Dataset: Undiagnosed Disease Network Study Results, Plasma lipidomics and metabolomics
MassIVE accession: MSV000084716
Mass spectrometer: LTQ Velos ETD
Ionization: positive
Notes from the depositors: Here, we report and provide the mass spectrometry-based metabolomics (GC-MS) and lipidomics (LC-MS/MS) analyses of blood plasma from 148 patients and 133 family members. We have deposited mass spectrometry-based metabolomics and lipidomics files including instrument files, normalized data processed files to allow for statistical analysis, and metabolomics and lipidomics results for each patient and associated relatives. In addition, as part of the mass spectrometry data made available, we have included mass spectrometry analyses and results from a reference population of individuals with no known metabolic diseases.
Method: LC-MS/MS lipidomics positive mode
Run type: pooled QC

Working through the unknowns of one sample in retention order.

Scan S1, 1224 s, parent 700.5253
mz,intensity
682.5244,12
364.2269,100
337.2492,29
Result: Best ion formula, uncertain: C39H75NO7P+. Likely class: Glycerophospholipids. This scan alone may not settle the call. Confidence 0.77.
Assigned peaks: 364.2269 = C24H30NO2+ | 337.2492 = C17H38O4P+

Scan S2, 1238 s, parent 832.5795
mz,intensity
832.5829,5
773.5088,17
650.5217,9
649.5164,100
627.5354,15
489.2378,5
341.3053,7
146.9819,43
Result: Tentatively the lipid PC 38:4 (C46H84NO8P, [M+Na]+). Confidence 0.50.
Assigned peaks: 832.5829 = C46H84NNaO8P+ precursor | 773.5088 = C43H75NaO8P+ (C3H9N lost) | 489.2378 = C25H39NaO6P+ | 341.3053 = C21H41O3+ | 146.9819 = C2H5NaO4P+

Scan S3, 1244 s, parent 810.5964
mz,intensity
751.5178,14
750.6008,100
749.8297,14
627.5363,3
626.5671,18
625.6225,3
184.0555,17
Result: Composition C46H85NO8P+; not identified further. This scan alone may not settle the call.

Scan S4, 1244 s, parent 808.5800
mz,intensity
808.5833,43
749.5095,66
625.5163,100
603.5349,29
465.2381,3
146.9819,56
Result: Best ion formula, uncertain: C44H84NNaO8P+. Likely class: Glycerophospholipids. Confidence 0.64.
Assigned peaks: 808.5833 = C44H84NNaO8P+ precursor | 749.5095 = C41H75NaO8P+ (C3H9N lost) | 146.9819 = C2H5NaO4P+

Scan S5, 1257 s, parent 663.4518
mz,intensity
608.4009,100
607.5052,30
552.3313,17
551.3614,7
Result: Likely Tris(2,4-di-tert-butylphenyl)phosphate, CC(C)(C)c1ccc(OP(=O)(Oc2ccc(C(C)(C)C)cc2C(C)(C)C)Oc2ccc(C(C)(C)C)cc2C(C)(C)C)c(C(C)(C)C)c1 (C42H63O4P, [M+H]+). Likely class: Organic phosphoric acids and derivatives. This scan alone may not settle the call. Confidence 0.78.
Possible structures for C42H63O4P [M+H]+ (probability): Tris(2,4-di-tert-butylphenyl)phosphate, CC(C)(C)c1ccc(OP(=O)(Oc2ccc(C(C)(C)C)cc2C(C)(C)C)Oc2ccc(C(C)(C)C)cc2C(C)(C)C)c(C(C)(C)C)c1 (78%) | none of these (22%)
Assigned peaks: 608.4009 = C38H57O4P+•

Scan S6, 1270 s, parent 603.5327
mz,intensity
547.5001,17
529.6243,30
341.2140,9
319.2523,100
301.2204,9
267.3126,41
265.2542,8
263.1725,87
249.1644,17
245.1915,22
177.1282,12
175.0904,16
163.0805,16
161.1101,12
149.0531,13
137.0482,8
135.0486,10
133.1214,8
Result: Best ion formula, uncertain: C39H71O4+. This scan alone may not settle the call. Much of the strong signal is not assigned to this ion.

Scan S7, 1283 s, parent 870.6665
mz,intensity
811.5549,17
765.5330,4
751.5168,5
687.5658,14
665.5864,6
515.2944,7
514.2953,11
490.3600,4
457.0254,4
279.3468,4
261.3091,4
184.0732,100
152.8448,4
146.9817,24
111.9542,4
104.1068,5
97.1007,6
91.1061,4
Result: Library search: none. No confident formula. Low-mass fragments fit 104.1068 C5H14NO+, 97.1007 C7H13+.

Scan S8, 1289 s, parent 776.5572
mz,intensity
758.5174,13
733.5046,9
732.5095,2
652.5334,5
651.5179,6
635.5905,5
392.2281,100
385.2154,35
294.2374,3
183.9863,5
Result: Composition C45H79NO7P+; not identified further. Likely class: Glycerophospholipids. This scan alone may not settle the call. Confidence 0.97.

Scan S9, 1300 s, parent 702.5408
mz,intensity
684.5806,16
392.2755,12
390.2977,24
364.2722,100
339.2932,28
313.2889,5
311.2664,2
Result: Likely formula C39H76NO7P ([M+H]+, ion C39H77NO7P+). Likely class: Glycerophospholipids. Confidence 0.84.
Assigned peaks: 339.2932 = C24H37N+• | 313.2889 = C23H37+

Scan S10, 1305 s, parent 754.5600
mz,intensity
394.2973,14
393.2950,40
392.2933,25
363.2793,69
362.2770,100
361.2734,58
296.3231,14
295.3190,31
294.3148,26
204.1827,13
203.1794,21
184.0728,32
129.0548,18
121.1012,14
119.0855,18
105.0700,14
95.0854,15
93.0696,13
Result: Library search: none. No confident formula. Low-mass fragments fit 129.0548 C6H9O3+, 121.1012 C9H13+, 119.0855 C9H11+, 105.0700 C8H9+, 95.0854 C7H11+, 93.0696 C7H9+.

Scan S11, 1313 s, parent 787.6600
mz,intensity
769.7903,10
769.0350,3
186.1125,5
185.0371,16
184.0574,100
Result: Best ion formula, uncertain: C45H90N2O6P+. The selected precursor is its M+2 isotope peak.

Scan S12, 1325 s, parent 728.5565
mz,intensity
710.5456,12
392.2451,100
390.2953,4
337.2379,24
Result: Composition C41H79NO7P+; not identified further. This scan alone may not settle the call.

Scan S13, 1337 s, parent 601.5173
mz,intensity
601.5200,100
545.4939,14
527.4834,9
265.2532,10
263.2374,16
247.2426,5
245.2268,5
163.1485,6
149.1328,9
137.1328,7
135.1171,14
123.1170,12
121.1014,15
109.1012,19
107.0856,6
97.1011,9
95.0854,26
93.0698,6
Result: Best ion formula, uncertain: C39H69O4+. Confidence 0.85.
Assigned peaks: 601.5200 = C39H69O4+ precursor | 545.4939 = C36H65O3+ (C3H4O lost) | 527.4834 = C36H63O2+ (C3H6O2 lost) | 265.2532 = C18H33O+ | 263.2374 = C18H31O+ | 247.2426 = C18H31+ | 245.2268 = C18H29+ | 163.1485 = C12H19+ | 149.1328 = C11H17+ | 137.1328 = C10H17+ | 135.1171 = C10H15+ | 123.1170 = C9H15+ | 121.1014 = C9H13+ | 109.1012 = C8H13+ | 107.0856 = C8H11+ | 97.1011 = C7H13+ | 95.0854 = C7H11+ | 93.0698 = C7H9+

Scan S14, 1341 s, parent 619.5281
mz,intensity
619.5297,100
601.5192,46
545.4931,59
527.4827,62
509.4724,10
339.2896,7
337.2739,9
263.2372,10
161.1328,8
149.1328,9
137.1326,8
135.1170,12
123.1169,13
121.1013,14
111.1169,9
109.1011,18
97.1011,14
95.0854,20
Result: Likely formula C39H70O5 ([M+H]+, ion C39H71O5+). Confidence 0.85.
Assigned peaks: 619.5297 = C39H71O5+ precursor | 601.5192 = C39H69O4+ (H2O lost) | 545.4931 = C36H65O3+ (C3H6O2 lost) | 527.4827 = C36H63O2+ (C3H8O3 lost) | 509.4724 = C36H61O+ | 339.2896 = C21H39O3+ | 337.2739 = C21H37O3+ | 263.2372 = C18H31O+ | 161.1328 = C12H17+ | 149.1328 = C11H17+ | 137.1326 = C10H17+ | 135.1170 = C10H15+ | 123.1169 = C9H15+ | 121.1013 = C9H13+ | 111.1169 = C8H15+ | 109.1011 = C8H13+ | 97.1011 = C7H13+ | 95.0854 = C7H11+

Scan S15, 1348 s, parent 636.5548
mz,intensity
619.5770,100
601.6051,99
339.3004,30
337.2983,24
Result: Best ion formula, uncertain: C39H74NO5+. This scan alone may not settle the call. Much of the strong signal is not assigned to this ion.

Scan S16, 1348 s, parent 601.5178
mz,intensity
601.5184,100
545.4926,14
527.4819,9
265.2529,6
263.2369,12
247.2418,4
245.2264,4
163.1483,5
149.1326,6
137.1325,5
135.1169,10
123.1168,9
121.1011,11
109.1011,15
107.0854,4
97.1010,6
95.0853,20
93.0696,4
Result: Best ion formula, uncertain: C39H69O4+. Confidence 0.85.
Assigned peaks: 601.5184 = C39H69O4+ precursor | 545.4926 = C36H65O3+ (C3H4O lost) | 527.4819 = C36H63O2+ (C3H6O2 lost) | 265.2529 = C18H33O+ | 263.2369 = C18H31O+ | 247.2418 = C18H31+ | 245.2264 = C18H29+ | 163.1483 = C12H19+ | 149.1326 = C11H17+ | 137.1325 = C10H17+ | 135.1169 = C10H15+ | 123.1168 = C9H15+ | 121.1011 = C9H13+ | 109.1011 = C8H13+ | 107.0854 = C8H11+ | 97.1010 = C7H13+ | 95.0853 = C7H11+ | 93.0696 = C7H9+

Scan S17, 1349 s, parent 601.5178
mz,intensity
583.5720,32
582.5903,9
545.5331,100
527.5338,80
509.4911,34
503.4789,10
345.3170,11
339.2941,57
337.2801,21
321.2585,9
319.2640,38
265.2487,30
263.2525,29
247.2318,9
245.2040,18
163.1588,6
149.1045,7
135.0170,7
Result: Best ion formula, uncertain: C39H69O4+.

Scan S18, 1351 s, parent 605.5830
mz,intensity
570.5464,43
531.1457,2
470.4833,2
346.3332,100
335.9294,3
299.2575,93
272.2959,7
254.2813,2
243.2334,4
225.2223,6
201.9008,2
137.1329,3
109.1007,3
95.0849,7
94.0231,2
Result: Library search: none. No confident formula. Neutral losses: H2O + NH3 to 570.5464. Low-mass fragments fit 95.0849 C7H11+.

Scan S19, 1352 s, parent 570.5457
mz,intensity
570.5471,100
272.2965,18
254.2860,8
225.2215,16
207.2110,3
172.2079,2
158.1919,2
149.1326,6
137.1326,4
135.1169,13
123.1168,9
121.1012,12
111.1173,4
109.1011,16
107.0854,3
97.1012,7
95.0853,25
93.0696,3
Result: Best ion formula, uncertain: C35H72NO4+. This scan alone may not settle the call. Confidence 0.78.
Assigned peaks: 570.5471 = C35H72NO4+ precursor | 225.2215 = C15H29O+ | 207.2110 = C15H27+ | 149.1326 = C11H17+ | 137.1326 = C10H17+ | 135.1169 = C10H15+ | 123.1168 = C9H15+ | 121.1012 = C9H13+ | 111.1173 = C8H15+ | 109.1011 = C8H13+ | 107.0854 = C8H11+ | 97.1012 = C7H13+ | 95.0853 = C7H11+ | 93.0696 = C7H9+

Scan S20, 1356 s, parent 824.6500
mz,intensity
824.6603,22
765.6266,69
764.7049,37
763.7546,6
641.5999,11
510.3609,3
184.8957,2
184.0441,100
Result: Best ion formula, uncertain: C48H91NO7P+. Likely class: Glycerophospholipids. This scan alone may not settle the call. Confidence 0.88.

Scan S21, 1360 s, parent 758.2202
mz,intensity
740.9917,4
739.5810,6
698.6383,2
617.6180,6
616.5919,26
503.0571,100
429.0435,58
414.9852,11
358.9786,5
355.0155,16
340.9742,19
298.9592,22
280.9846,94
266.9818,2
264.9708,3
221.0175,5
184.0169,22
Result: Likely siloxane background ion. This scan alone may not settle the call. Confidence 0.93.

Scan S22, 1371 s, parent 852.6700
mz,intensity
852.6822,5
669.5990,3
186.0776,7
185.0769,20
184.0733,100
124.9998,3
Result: Tentatively the lipid PC O-42:5 (C50H92NO7P, [M+H]+). The selected precursor is its M+2 isotope peak. Confidence 0.69.

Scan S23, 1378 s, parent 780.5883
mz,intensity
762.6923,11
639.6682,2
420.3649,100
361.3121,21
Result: Best ion formula, uncertain: C45H83NO7P+. This scan alone may not settle the call.

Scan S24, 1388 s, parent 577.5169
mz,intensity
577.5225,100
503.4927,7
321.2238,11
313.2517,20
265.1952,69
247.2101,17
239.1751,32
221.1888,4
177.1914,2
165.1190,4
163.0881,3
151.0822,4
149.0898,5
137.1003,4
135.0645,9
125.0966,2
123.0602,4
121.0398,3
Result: Likely formula C37H70O5 ([M+H-H2O]+, ion C37H69O4+). Likely class: Glycerolipids. This scan alone may not settle the call. Confidence 0.88.
Assigned peaks: 577.5225 = C37H69O4+ precursor | 313.2517 = C22H33O+ | 265.1952 = C20H25+ | 135.0645 = C5H11O4+

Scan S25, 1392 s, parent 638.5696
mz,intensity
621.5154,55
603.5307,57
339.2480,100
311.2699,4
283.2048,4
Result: Composition C39H76NO5+; not identified further. This scan alone may not settle the call. Much of the strong signal is not assigned to this ion.
